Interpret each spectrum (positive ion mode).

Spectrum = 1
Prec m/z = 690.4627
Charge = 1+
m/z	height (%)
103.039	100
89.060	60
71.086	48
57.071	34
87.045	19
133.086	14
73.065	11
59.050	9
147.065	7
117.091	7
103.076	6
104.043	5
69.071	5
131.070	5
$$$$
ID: [M+NH4]+ of C32H64O14, probably CCCCCCCCOCCOCCOCCOCCOCCOCCOCCOCCOCCOCCOCCOCC(=O)O. Likely class: Carboxylic acids and derivatives. Observed at 461 s.
Ranked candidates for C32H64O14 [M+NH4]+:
  CCCCCCCCOCCOCCOCCOCCOCCOCCOCCOCCOCCOCCOCCOCC(=O)O (0.74)
  something else (0.26)
Assigned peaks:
  m/z 57.071 C4H9+
  m/z 59.050 C3H7O+
  m/z 69.071 C5H9+
  m/z 71.086 C5H11+
  m/z 73.065 C4H9O+
  m/z 87.045 C4H7O2+
  m/z 89.060 C4H9O2+
  m/z 103.039 C4H7O3+
  m/z 103.076 C5H11O2+
  m/z 117.091 C6H13O2+
  m/z 131.070 C6H11O3+
  m/z 147.065 C6H11O4+

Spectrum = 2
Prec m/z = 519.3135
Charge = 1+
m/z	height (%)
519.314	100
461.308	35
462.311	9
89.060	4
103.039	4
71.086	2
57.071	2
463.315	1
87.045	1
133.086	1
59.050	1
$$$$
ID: Tentatively CCCCCCCCOCCOCCOCCOCCOCCOCCOCCOCC(=O)O (C24H48O10, [M+Na]+). Observed at 461 s.
Ranked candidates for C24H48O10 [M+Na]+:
  CCCCCCCCOCCOCCOCCOCCOCCOCCOCCOCC(=O)O (0.57)
  something else (0.43)
Assigned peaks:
  m/z 57.071 C4H9+
  m/z 71.086 C5H11+
  m/z 89.060 C4H9O2+
  m/z 103.039 C4H7O3+
  m/z 461.308 C22H46NaO8+
  m/z 519.314 C24H48NaO10+ (precursor)

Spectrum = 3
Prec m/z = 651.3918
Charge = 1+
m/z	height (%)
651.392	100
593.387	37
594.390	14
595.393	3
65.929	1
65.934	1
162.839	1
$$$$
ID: Ion formula probably C30H60NaO13+. This ion alone may not settle the call. Observed at 462 s.
Assigned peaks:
  m/z 593.387 C28H58NaO11+
  m/z 651.392 C30H60NaO13+ (precursor)

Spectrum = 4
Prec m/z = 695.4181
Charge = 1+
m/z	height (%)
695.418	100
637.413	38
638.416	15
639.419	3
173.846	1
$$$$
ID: Tentatively CCCCCCCCOCCOCCOCCOCCOCCOCCOCCOCCOCCOCCOCCOCC(=O)O (C32H64O14, [M+Na]+). Likely class: Carboxylic acids and derivatives. This ion alone may not settle the call. Observed at 462 s.
Assigned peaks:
  m/z 637.413 C30H62NaO12+
  m/z 695.418 C32H64NaO14+ (precursor)

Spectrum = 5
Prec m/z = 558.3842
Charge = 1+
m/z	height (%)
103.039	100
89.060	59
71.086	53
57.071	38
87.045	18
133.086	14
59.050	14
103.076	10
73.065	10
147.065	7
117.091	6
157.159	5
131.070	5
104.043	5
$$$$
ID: Tentatively CCCCCCCCOCCOCCOCCOCCOCCOCCOCCOCCOCC(=O)O (C26H52O11, [M+NH4]+). Observed at 462 s.
Ranked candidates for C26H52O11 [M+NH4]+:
  CCCCCCCCOCCOCCOCCOCCOCCOCCOCCOCCOCC(=O)O (0.52)
  something else (0.48)
Assigned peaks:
  m/z 57.071 C4H9+
  m/z 59.050 C3H7O+
  m/z 71.086 C5H11+
  m/z 73.065 C4H9O+
  m/z 87.045 C4H7O2+
  m/z 89.060 C4H9O2+
  m/z 103.039 C4H7O3+
  m/z 103.076 C5H11O2+
  m/z 117.091 C6H13O2+
  m/z 131.070 C6H11O3+
  m/z 147.065 C6H11O4+
  m/z 157.159 C10H21O+

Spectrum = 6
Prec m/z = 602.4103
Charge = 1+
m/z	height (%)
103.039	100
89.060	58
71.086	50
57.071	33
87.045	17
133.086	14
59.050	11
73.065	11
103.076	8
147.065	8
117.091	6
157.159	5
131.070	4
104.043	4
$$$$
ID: Tentatively CCCCCCCCOCCOCCOCCOCCOCCOCCOCCOCCOCCOCC(=O)O (C28H56O12, [M+NH4]+). Observed at 462 s.
Ranked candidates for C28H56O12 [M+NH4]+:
  CCCCCCCCOCCOCCOCCOCCOCCOCCOCCOCCOCCOCC(=O)O (0.63)
  something else (0.37)
Assigned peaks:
  m/z 57.071 C4H9+
  m/z 59.050 C3H7O+
  m/z 71.086 C5H11+
  m/z 73.065 C4H9O+
  m/z 87.045 C4H7O2+
  m/z 89.060 C4H9O2+
  m/z 103.039 C4H7O3+
  m/z 103.076 C5H11O2+
  m/z 117.091 C6H13O2+
  m/z 131.070 C6H11O3+
  m/z 147.065 C6H11O4+
  m/z 157.159 C10H21O+

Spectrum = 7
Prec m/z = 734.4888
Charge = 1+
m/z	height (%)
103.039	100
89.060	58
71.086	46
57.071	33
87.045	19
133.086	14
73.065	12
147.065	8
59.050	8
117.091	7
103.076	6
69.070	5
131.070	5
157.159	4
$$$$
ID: Tentatively CCCCCCCCOCCOCCOCCOCCOCCOCCOCCOCCOCCOCCOCCOCCOCC(=O)O (C34H68O15, [M+NH4]+). Observed at 462 s.
Ranked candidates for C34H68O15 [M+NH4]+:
  CCCCCCCCOCCOCCOCCOCCOCCOCCOCCOCCOCCOCCOCCOCCOCC(=O)O (0.63)
  something else (0.37)
Assigned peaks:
  m/z 57.071 C4H9+
  m/z 59.050 C3H7O+
  m/z 69.070 C5H9+
  m/z 71.086 C5H11+
  m/z 73.065 C4H9O+
  m/z 87.045 C4H7O2+
  m/z 89.060 C4H9O2+
  m/z 103.039 C4H7O3+
  m/z 103.076 C5H11O2+
  m/z 117.091 C6H13O2+
  m/z 131.070 C6H11O3+
  m/z 147.065 C6H11O4+
  m/z 157.159 C10H21O+

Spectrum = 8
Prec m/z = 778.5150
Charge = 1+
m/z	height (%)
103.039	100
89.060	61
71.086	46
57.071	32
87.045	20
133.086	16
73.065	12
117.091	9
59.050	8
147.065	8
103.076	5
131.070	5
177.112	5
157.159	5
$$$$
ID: Ion formula probably C36H76NO16+. Observed at 462 s.
Assigned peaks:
  m/z 57.071 C4H9+
  m/z 59.050 C3H7O+
  m/z 71.086 C5H11+
  m/z 73.065 C4H9O+
  m/z 87.045 C4H7O2+
  m/z 89.060 C4H9O2+
  m/z 103.039 C4H7O3+
  m/z 103.076 C5H11O2+
  m/z 117.091 C6H13O2+
  m/z 131.070 C6H11O3+
  m/z 147.065 C6H11O4+
  m/z 157.159 C10H21O+
  m/z 177.112 C8H17O4+

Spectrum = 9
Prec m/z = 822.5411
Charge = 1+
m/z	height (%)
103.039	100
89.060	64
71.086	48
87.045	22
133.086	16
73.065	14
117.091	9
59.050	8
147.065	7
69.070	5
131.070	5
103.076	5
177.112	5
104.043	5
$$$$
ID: Ion formula probably C38H80NO17+. Observed at 462 s.
Assigned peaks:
  m/z 59.050 C3H7O+
  m/z 69.070 C5H9+
  m/z 71.086 C5H11+
  m/z 73.065 C4H9O+
  m/z 87.045 C4H7O2+
  m/z 89.060 C4H9O2+
  m/z 103.039 C4H7O3+
  m/z 103.076 C5H11O2+
  m/z 117.091 C6H13O2+
  m/z 131.070 C6H11O3+
  m/z 147.065 C6H11O4+
  m/z 177.112 C8H17O4+

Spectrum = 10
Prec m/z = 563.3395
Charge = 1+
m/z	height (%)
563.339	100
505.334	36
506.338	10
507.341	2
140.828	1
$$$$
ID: Tentatively CCCCCCCCOCCOCCOCCOCCOCCOCCOCCOCCOCC(=O)O (C26H52O11, [M+Na]+). Observed at 463 s.
Ranked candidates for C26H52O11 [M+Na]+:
  CCCCCCCCOCCOCCOCCOCCOCCOCCOCCOCCOCC(=O)O (0.65)
  something else (0.35)
Assigned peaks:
  m/z 505.334 C24H50NaO9+
  m/z 563.339 C26H52NaO11+ (precursor)

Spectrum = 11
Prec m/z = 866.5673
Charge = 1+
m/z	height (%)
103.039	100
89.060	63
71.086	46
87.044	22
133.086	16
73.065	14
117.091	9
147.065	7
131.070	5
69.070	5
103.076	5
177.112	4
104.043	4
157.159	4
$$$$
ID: Small ions: 147.065 C6H11O4+, 131.070 C6H11O3+, 117.091 C6H13O2+, 103.039 C4H7O3+, 89.060 C4H9O2+, 87.044 C4H7O2+. Often a marker: 89.060 (polyethylene glycol unit); isomers are possible. Observed at 463 s.

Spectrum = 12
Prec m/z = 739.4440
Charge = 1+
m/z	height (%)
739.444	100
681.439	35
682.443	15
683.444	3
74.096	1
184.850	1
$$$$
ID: Tentatively CCCCCCCCOCCOCCOCCOCCOCCOCCOCCOCCOCCOCCOCCOCCOCC(=O)O (C34H68O15, [M+Na]+). This ion alone may not settle the call. Observed at 463 s.
Assigned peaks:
  m/z 681.439 C32H66NaO13+
  m/z 739.444 C34H68NaO15+ (precursor)

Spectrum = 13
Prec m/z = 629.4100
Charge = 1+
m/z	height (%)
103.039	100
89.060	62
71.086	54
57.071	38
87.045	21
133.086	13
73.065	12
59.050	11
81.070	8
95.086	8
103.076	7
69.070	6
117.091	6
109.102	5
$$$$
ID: Ion formula probably C30H61O13+. Likely class: Carboxylic acids and derivatives. Observed at 463 s.
Assigned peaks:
  m/z 57.071 C4H9+
  m/z 59.050 C3H7O+
  m/z 69.070 C5H9+
  m/z 71.086 C5H11+
  m/z 73.065 C4H9O+
  m/z 81.070 C6H9+
  m/z 87.045 C4H7O2+
  m/z 89.060 C4H9O2+
  m/z 95.086 C7H11+
  m/z 103.039 C4H7O3+
  m/z 103.076 C5H11O2+
  m/z 109.102 C8H13+
  m/z 117.091 C6H13O2+

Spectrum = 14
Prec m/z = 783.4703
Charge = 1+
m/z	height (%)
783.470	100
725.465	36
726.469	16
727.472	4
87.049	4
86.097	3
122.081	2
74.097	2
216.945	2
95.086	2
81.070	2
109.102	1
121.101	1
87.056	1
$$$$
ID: Small ions: 122.081 C4H12NO3+, 95.086 C7H11+, 86.097 C5H12N+. Observed at 463 s.

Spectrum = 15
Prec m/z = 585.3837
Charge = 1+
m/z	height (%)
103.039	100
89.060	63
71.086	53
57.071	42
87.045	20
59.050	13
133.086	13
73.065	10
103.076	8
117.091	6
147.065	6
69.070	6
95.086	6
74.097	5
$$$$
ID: Ion formula probably C28H57O12+. Observed at 463 s.
Assigned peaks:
  m/z 57.071 C4H9+
  m/z 59.050 C3H7O+
  m/z 69.070 C5H9+
  m/z 71.086 C5H11+
  m/z 73.065 C4H9O+
  m/z 87.045 C4H7O2+
  m/z 89.060 C4H9O2+
  m/z 95.086 C7H11+
  m/z 103.039 C4H7O3+
  m/z 103.076 C5H11O2+
  m/z 117.091 C6H13O2+
  m/z 147.065 C6H11O4+

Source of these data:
Source given for the study: environmental samples
MS platform: Q Exactive HF
Study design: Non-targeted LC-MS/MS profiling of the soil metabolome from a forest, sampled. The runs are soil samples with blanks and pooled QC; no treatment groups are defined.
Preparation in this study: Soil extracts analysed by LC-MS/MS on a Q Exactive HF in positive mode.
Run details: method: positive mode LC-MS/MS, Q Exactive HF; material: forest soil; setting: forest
Dataset: Tuebingen Forest Soil Meta-Metabolome
Accession: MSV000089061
